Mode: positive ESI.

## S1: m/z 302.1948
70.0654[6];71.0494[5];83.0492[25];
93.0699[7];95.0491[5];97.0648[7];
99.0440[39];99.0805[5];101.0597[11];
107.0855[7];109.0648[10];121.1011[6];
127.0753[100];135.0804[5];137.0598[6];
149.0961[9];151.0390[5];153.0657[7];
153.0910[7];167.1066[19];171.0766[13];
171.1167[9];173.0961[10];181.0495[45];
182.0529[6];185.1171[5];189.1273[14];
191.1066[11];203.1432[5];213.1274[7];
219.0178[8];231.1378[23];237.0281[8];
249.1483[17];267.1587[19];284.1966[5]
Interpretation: Likely formula C15H24O5 ([M+NH4]+, ion C15H28NO5+). Eluted at 2.1 min.
Fragment ions: m/z 71.0494 C4H7O+; m/z 83.0492 C5H7O+; m/z 93.0699 C7H9+; m/z 95.0491 C6H7O+; m/z 97.0648 C6H9O+; m/z 99.0440 C5H7O2+; m/z 99.0805 C6H11O+; m/z 101.0597 C5H9O2+; m/z 107.0855 C8H11+; m/z 109.0648 C7H9O+; m/z 121.1011 C9H13+; m/z 127.0753 C7H11O2+; m/z 135.0804 C9H11O+; m/z 137.0598 C8H9O2+; m/z 149.0961 C10H13O+; m/z 151.0390 C8H7O3+; m/z 153.0910 C9H13O2+; m/z 167.1066 C10H15O2+; m/z 171.1167 C13H15+; m/z 173.0961 C12H13O+; m/z 185.1171 C10H17O3+; m/z 189.1273 C13H17O+; m/z 191.1066 C12H15O2+; m/z 203.1432 C14H19O+ (loss of CH9NO4); m/z 213.1274 C15H17O+ (loss of H11NO4); m/z 231.1378 C15H19O2+ (loss of H9NO3); m/z 249.1483 C15H21O3+ (loss of 2 H2O + NH3); m/z 267.1587 C15H23O4+ (loss of H2O + NH3)

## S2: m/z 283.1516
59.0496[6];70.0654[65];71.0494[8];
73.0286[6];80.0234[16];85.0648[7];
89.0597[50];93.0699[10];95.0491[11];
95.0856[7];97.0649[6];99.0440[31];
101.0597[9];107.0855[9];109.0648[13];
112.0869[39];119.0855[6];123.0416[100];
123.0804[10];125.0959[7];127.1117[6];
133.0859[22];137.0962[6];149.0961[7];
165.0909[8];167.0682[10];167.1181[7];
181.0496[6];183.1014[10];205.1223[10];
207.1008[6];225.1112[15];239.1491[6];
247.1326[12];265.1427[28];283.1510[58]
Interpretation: Small ions: 167.1181 C9H15N2O+, 133.0859 C6H13O3+, 127.1117 C8H15O+, 125.0959 C8H13O+, 119.0855 C9H11+, 112.0869 C5H10N3+, 107.0855 C8H11+, 101.0597 C5H9O2+, 99.0440 C5H7O2+, 97.0649 C6H9O+, 95.0856 C7H11+, 93.0699 C7H9+, 89.0597 C4H9O2+, 85.0648 C5H9O+, 73.0286 C3H5O2+, 71.0494 C4H7O+, 70.0654 C4H8N+, 59.0496 C3H7O+. Eluted at 2.1 min.

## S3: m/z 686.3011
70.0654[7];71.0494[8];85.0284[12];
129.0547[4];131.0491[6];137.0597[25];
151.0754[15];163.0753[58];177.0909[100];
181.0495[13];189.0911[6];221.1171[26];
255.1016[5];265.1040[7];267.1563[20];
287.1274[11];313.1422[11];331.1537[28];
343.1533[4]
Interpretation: Tentatively COc1cc(C2Oc3c(OC)cc(CCCOC4OC(CO)C(O)C(O)C4O)cc3C2COC2OC(C)C(O)C(O)C2O)ccc1O or a related isomer (C32H44O15, [M+NH4]+). Likely class: 2-arylbenzofuran flavonoids. Eluted at 2.2 min.
Candidates for C32H44O15 [M+NH4]+, with the chance of each: COc1cc(C2Oc3c(OC)cc(CCCO)cc3C2COC2OC(COC3OC(C)C(O)C(O)C3O)C(O)C(O)C2O)ccc1O: 18%; COc1cc(C2Oc3c(OC)cc(CCCOC4OC(CO)C(O)C(O)C4O)cc3C2COC2OC(C)C(O)C(O)C2O)ccc1O: 14%; COc1cc(C2Oc3c(OC)cc(CCCO)cc3C2COC2OC(CO)C(O)C(O)C2O)ccc1OC1OC(C)C(O)C(O)C1O (in silico): 6%; none of these: 62%
Fragment ions: m/z 71.0494 C4H7O+; m/z 85.0284 C4H5O2+; m/z 129.0547 C6H9O3+; m/z 131.0491 C9H7O+; m/z 137.0597 C8H9O2+; m/z 151.0754 C9H11O2+; m/z 163.0753 C10H11O2+; m/z 177.0909 C11H13O2+; m/z 181.0495 C9H9O4+; m/z 189.0911 C12H13O2+; m/z 221.1171 C13H17O3+; m/z 255.1016 C16H15O3+; m/z 287.1274 C17H19O4+; m/z 313.1422 C19H21O4+; m/z 331.1537 C19H23O5+; m/z 343.1533 C20H23O5+

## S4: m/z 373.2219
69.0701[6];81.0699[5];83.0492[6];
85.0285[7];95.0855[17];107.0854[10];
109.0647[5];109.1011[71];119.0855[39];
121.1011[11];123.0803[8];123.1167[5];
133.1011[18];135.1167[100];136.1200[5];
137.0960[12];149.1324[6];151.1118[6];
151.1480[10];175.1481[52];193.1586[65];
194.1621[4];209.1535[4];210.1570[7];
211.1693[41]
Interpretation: Likely formula C19H32O7 ([M+H]+, ion C19H33O7+). Likely class: Fatty Acyls. Eluted at 2.2 min.
Candidates for C19H32O7 [M+H]+, with the chance of each: CC1=CC(=O)CC(C)(C)C1CCC(C)OC1OC(CO)C(O)C(O)C1O: 12%; none of these: 88%
Fragment ions: m/z 69.0701 C5H9+; m/z 81.0699 C6H9+; m/z 83.0492 C5H7O+; m/z 85.0285 C4H5O2+; m/z 95.0855 C7H11+; m/z 107.0854 C8H11+; m/z 109.0647 C7H9O+; m/z 109.1011 C8H13+; m/z 119.0855 C9H11+; m/z 121.1011 C9H13+; m/z 123.0803 C8H11O+; m/z 123.1167 C9H15+; m/z 133.1011 C10H13+; m/z 135.1167 C10H15+; m/z 137.0960 C9H13O+; m/z 149.1324 C11H17+; m/z 151.1118 C10H15O+; m/z 151.1480 C11H19+; m/z 175.1481 C13H19+; m/z 193.1586 C13H21O+; m/z 209.1535 C13H21O2+; m/z 211.1693 C13H23O2+

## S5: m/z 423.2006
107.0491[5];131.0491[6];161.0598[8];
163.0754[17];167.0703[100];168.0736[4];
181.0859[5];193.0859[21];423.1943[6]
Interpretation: Tentatively 5,5'-Dimethoxysecoisolariciresinol, COc1cc(CC(CO)C(CO)Cc2cc(OC)c(O)c(OC)c2)cc(OC)c1O (C22H30O8, [M+H]+). Likely class: Dibenzylbutane lignans. Eluted at 2.2 min.
Candidates for C22H30O8 [M+H]+, with the chance of each: 5,5'-Dimethoxysecoisolariciresinol, COc1cc(CC(CO)C(CO)Cc2cc(OC)c(O)c(OC)c2)cc(OC)c1O: 56%; COc1cc(CC(O)C(O)CC(O)CCc2cc(OC)c(O)c(OC)c2)ccc1O: 4%; none of these: 40%
Fragment ions: m/z 107.0491 C7H7O+; m/z 131.0491 C9H7O+; m/z 161.0598 C10H9O2+; m/z 163.0754 C10H11O2+; m/z 167.0703 C9H11O3+; m/z 181.0859 C10H13O3+; m/z 193.0859 C11H13O3+

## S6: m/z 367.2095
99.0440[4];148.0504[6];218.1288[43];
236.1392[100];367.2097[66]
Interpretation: Tentatively delta14-9-PhytoF, CCC(O)C=CC(O)C1CC(O)C(CCCCCCCC(=O)O)O1 or a related isomer (C18H32O6, [M+Na]+). Eluted at 2.3 min.
Candidates for C18H32O6 [M+Na]+, with the chance of each: delta14-9-PhytoF, CCC(O)C=CC(O)C1CC(O)C(CCCCCCCC(=O)O)O1: 14%; delta10-13-PhytoF, CCC1OC(C(O)C=CC(O)CCCCCCCC(=O)O)CC1O: 6%; delta14-10-PhytoF, CCC(O)C=CC1OC(C(O)CCCCCCCC(=O)O)CC1O: 6%; FA 18:2+4O, CCC(O)C1CC(O)C(C=CC(O)CCCCCCCC(=O)O)O1: 6%; CCC(O)C1CC(O)C(CC=CCC(O)CCCCCC(=O)O)O1: 5%; none of these: 63%
Fragment ions: m/z 99.0440 C5H7O2+; m/z 367.2097 C18H32NaO6+ (precursor)

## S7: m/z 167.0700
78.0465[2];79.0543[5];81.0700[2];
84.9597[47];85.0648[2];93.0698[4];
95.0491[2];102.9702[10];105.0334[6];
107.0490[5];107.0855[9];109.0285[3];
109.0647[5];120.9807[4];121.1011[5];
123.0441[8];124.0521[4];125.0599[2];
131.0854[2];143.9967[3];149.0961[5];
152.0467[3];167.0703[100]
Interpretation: Ion formula C9H11O3+; adduct and structure open. Eluted at 2.3 min.

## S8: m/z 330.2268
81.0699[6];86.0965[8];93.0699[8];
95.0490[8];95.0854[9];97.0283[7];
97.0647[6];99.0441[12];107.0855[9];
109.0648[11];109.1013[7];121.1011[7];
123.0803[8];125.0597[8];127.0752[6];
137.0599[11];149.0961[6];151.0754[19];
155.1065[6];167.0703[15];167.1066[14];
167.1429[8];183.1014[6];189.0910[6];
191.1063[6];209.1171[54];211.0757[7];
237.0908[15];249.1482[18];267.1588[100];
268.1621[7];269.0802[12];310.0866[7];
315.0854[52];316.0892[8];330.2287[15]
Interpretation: Likely formula C17H28O5 ([M+NH4]+, ion C17H32NO5+). Eluted at 2.3 min.
Candidates for C17H28O5 [M+NH4]+, with the chance of each: Arteether, CCOC1OC2OC3(C)CCC4C(C)CCC(C1C)C24OO3: 22%; none of these: 78%
Fragment ions: m/z 81.0699 C6H9+; m/z 93.0699 C7H9+; m/z 95.0490 C6H7O+; m/z 95.0854 C7H11+; m/z 97.0283 C5H5O2+; m/z 97.0647 C6H9O+; m/z 99.0441 C5H7O2+; m/z 107.0855 C8H11+; m/z 109.0648 C7H9O+; m/z 109.1013 C8H13+; m/z 121.1011 C9H13+; m/z 123.0803 C8H11O+; m/z 125.0597 C7H9O2+; m/z 127.0752 C7H11O2+; m/z 137.0599 C8H9O2+; m/z 149.0961 C10H13O+; m/z 151.0754 C9H11O2+; m/z 155.1065 C9H15O2+; m/z 167.0703 C9H11O3+; m/z 167.1066 C10H15O2+; m/z 167.1429 C11H19O+; m/z 183.1014 C10H15O3+; m/z 249.1482 C15H21O3+ (loss of C2H11NO2); m/z 267.1588 C15H23O4+ (loss of C2H9NO); m/z 330.2287 C17H32NO5+ (precursor)

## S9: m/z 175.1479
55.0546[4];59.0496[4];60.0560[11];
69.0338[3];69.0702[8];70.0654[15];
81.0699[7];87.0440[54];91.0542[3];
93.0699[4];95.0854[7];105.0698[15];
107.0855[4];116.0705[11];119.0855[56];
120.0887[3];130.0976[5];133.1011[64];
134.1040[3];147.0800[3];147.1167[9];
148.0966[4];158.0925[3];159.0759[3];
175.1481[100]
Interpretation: Mass differences fit C2H4 to 147.1167, C3H6 to 133.1011, C4H8 to 119.0855. Small ions: 147.1167 C11H15+, 133.1011 C10H13+, 119.0855 C9H11+, 107.0855 C8H11+, 105.0698 C8H9+, 95.0854 C7H11+, 93.0699 C7H9+, 81.0699 C6H9+, 69.0702 C5H9+, 55.0546 C4H7+. Eluted at 2.3 min.

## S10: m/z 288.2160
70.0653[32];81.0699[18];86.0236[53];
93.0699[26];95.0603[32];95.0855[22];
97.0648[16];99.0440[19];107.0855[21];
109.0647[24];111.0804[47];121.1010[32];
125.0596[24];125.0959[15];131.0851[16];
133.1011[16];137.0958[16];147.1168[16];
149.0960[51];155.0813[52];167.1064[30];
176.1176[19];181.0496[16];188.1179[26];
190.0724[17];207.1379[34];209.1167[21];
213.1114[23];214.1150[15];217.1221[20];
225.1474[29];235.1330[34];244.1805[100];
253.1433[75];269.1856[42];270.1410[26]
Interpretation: Tentative composition C15H30NO4+. This scan alone may not settle the call. Eluted at 2.3 min.

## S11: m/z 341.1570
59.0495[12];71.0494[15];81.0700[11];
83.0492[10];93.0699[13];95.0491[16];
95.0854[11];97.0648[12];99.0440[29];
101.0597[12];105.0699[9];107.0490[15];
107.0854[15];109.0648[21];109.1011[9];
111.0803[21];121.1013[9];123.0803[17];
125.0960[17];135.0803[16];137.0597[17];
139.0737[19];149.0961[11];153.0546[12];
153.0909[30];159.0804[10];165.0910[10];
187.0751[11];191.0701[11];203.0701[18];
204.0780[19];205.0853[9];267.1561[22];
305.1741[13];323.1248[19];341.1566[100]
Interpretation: Tentative composition C15H26NaO7+. Another ion of the same compound would help confirm this. Eluted at 2.3 min.
Fragment ions: m/z 59.0495 C3H7O+; m/z 71.0494 C4H7O+; m/z 81.0700 C6H9+; m/z 83.0492 C5H7O+; m/z 93.0699 C7H9+; m/z 95.0491 C6H7O+; m/z 95.0854 C7H11+; m/z 97.0648 C6H9O+; m/z 99.0440 C5H7O2+; m/z 101.0597 C5H9O2+; m/z 105.0699 C8H9+; m/z 107.0490 C7H7O+; m/z 107.0854 C8H11+; m/z 109.0648 C7H9O+; m/z 109.1011 C8H13+; m/z 111.0803 C7H11O+; m/z 121.1013 C9H13+; m/z 123.0803 C8H11O+; m/z 125.0960 C8H13O+; m/z 135.0803 C9H11O+; m/z 137.0597 C8H9O2+; m/z 139.0737 C6H12NaO2+; m/z 149.0961 C10H13O+; m/z 153.0546 C8H9O3+; m/z 153.0909 C9H13O2+; m/z 159.0804 C11H11O+; m/z 165.0910 C10H13O2+; m/z 187.0751 C12H11O2+; m/z 203.0701 C12H11O3+; m/z 204.0780 C12H12O3+•; m/z 205.0853 C12H13O3+; m/z 267.1561 C13H24NaO4+ (loss of C2H2O3); m/z 341.1566 C15H26NaO7+ (precursor)

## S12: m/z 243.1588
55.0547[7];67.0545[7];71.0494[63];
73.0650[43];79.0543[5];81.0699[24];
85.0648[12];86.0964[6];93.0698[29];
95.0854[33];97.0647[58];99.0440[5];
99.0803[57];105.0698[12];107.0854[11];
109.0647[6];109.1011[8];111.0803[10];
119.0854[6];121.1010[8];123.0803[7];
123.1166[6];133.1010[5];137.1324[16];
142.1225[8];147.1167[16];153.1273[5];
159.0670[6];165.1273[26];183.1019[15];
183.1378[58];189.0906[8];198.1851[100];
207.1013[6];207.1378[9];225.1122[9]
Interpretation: Likely formula C13H22O4 ([M+H]+, ion C13H23O4+). Eluted at 2.3 min.
Fragment ions: m/z 55.0547 C4H7+; m/z 67.0545 C5H7+; m/z 71.0494 C4H7O+; m/z 73.0650 C4H9O+; m/z 79.0543 C6H7+; m/z 81.0699 C6H9+; m/z 85.0648 C5H9O+; m/z 93.0698 C7H9+; m/z 95.0854 C7H11+; m/z 97.0647 C6H9O+; m/z 99.0440 C5H7O2+; m/z 99.0803 C6H11O+; m/z 105.0698 C8H9+; m/z 107.0854 C8H11+; m/z 109.0647 C7H9O+; m/z 109.1011 C8H13+; m/z 111.0803 C7H11O+; m/z 119.0854 C9H11+; m/z 121.1010 C9H13+; m/z 123.0803 C8H11O+; m/z 123.1166 C9H15+; m/z 133.1010 C10H13+; m/z 137.1324 C10H17+; m/z 147.1167 C11H15+ (loss of C2H8O4); m/z 153.1273 C10H17O+ (loss of C3H6O3); m/z 165.1273 C11H17O+ (loss of C2H6O3); m/z 183.1019 C10H15O3+ (loss of C3H8O); m/z 183.1378 C11H19O2+ (loss of C2H4O2); m/z 207.1378 C13H19O2+ (loss of 2 H2O)

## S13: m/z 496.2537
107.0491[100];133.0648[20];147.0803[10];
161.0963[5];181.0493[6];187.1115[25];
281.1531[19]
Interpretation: Tentatively OCC1OC(OC(CCc2ccc(O)cc2)CC(O)CCc2ccc(O)cc2)C(O)C(O)C1O or a related isomer (C25H34O9, [M+NH4]+). Eluted at 2.4 min.
Candidates for C25H34O9 [M+NH4]+, with the chance of each: OCC1OC(OC(CCc2ccc(O)cc2)CC(O)CCc2ccc(O)cc2)C(O)C(O)C1O: 52%; OCC1OC(OC(CCc2ccc(O)cc2)C(O)CCCc2ccc(O)cc2)C(O)C(O)C1O: 6%; none of these: 42%
Fragment ions: m/z 107.0491 C7H7O+; m/z 133.0648 C9H9O+; m/z 147.0803 C10H11O+; m/z 161.0963 C11H13O+; m/z 181.0493 C9H9O4+; m/z 187.1115 C13H15O+

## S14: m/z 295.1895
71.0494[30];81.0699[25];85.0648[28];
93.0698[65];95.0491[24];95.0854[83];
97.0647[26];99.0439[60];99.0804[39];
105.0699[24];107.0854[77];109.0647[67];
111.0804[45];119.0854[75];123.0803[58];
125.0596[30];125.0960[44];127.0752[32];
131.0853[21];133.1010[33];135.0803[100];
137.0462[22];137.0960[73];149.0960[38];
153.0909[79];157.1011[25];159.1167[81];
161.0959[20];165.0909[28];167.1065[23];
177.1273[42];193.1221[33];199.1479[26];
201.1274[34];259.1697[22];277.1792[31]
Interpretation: Likely formula C17H26O4 ([M+H]+, ion C17H27O4+). Eluted at 2.4 min.
Fragment ions: m/z 71.0494 C4H7O+; m/z 81.0699 C6H9+; m/z 85.0648 C5H9O+; m/z 93.0698 C7H9+; m/z 95.0491 C6H7O+; m/z 95.0854 C7H11+; m/z 97.0647 C6H9O+; m/z 99.0439 C5H7O2+; m/z 99.0804 C6H11O+; m/z 105.0699 C8H9+; m/z 107.0854 C8H11+; m/z 109.0647 C7H9O+; m/z 111.0804 C7H11O+; m/z 119.0854 C9H11+; m/z 123.0803 C8H11O+; m/z 125.0596 C7H9O2+; m/z 125.0960 C8H13O+; m/z 127.0752 C7H11O2+; m/z 131.0853 C10H11+; m/z 133.1010 C10H13+; m/z 135.0803 C9H11O+; m/z 137.0960 C9H13O+; m/z 149.0960 C10H13O+; m/z 153.0909 C9H13O2+; m/z 157.1011 C12H13+; m/z 159.1167 C12H15+; m/z 161.0959 C11H13O+; m/z 165.0909 C10H13O2+; m/z 167.1065 C10H15O2+; m/z 177.1273 C12H17O+; m/z 193.1221 C12H17O2+; m/z 199.1479 C15H19+ (loss of C2H8O4); m/z 201.1274 C14H17O+ (loss of C3H10O3); m/z 259.1697 C17H23O2+ (loss of 2 H2O); m/z 277.1792 C17H25O3+ (loss of H2O)

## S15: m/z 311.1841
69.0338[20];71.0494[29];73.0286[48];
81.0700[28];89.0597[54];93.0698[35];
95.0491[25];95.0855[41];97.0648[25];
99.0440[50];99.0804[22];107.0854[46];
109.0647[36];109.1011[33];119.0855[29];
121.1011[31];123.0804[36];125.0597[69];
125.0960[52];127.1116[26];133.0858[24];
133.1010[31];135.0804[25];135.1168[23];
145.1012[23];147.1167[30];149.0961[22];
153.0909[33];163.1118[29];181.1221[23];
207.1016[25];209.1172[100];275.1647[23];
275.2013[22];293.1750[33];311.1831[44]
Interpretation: Mass differences fit H2O to 293.1750. Small ions: 163.1118 C11H15O+, 149.0961 C10H13O+, 147.1167 C11H15+, 145.1012 C11H13+, 135.1168 C10H15+, 135.0804 C9H11O+, 133.1010 C10H13+, 133.0858 C6H13O3+, 127.1116 C8H15O+, 125.0960 C8H13O+, 125.0597 C7H9O2+, 123.0804 C8H11O+, 121.1011 C9H13+, 119.0855 C9H11+, 109.1011 C8H13+, 109.0647 C7H9O+, 107.0854 C8H11+, 99.0804 C6H11O+, 99.0440 C5H7O2+, 97.0648 C6H9O+, 95.0855 C7H11+, 95.0491 C6H7O+, 93.0698 C7H9+, 89.0597 C4H9O2+, 81.0700 C6H9+, 73.0286 C3H5O2+, 71.0494 C4H7O+, 69.0338 C4H5O+. Eluted at 2.4 min.

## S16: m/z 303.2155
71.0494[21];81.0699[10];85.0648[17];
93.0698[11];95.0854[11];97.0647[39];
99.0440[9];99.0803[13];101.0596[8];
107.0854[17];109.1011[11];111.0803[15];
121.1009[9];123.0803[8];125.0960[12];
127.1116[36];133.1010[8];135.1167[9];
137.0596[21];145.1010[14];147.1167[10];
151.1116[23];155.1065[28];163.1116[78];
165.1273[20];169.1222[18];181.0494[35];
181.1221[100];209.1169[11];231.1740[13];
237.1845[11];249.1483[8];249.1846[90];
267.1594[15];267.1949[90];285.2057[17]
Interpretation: Likely formula C16H30O5 ([M+H]+, ion C16H31O5+). Eluted at 2.4 min.
Fragment ions: m/z 71.0494 C4H7O+; m/z 81.0699 C6H9+; m/z 85.0648 C5H9O+; m/z 93.0698 C7H9+; m/z 95.0854 C7H11+; m/z 97.0647 C6H9O+; m/z 99.0440 C5H7O2+; m/z 99.0803 C6H11O+; m/z 101.0596 C5H9O2+; m/z 107.0854 C8H11+; m/z 109.1011 C8H13+; m/z 111.0803 C7H11O+; m/z 121.1009 C9H13+; m/z 123.0803 C8H11O+; m/z 125.0960 C8H13O+; m/z 127.1116 C8H15O+; m/z 133.1010 C10H13+; m/z 135.1167 C10H15+; m/z 137.0596 C8H9O2+; m/z 145.1010 C11H13+; m/z 147.1167 C11H15+; m/z 151.1116 C10H15O+; m/z 155.1065 C9H15O2+; m/z 163.1116 C11H15O+; m/z 165.1273 C11H17O+; m/z 169.1222 C10H17O2+; m/z 231.1740 C16H23O+ (loss of H8O4); m/z 237.1845 C15H25O2+ (loss of CH6O3); m/z 249.1846 C16H25O2+ (loss of 3 H2O); m/z 267.1949 C16H27O3+ (loss of 2 H2O); m/z 285.2057 C16H29O4+ (loss of H2O)

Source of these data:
Source given for the study: environmental samples
Instrument: Q Exactive
Preparation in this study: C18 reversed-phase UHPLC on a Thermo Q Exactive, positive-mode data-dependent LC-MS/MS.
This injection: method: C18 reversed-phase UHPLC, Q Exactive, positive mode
Study: EMP 500 Metabolomics
Tags: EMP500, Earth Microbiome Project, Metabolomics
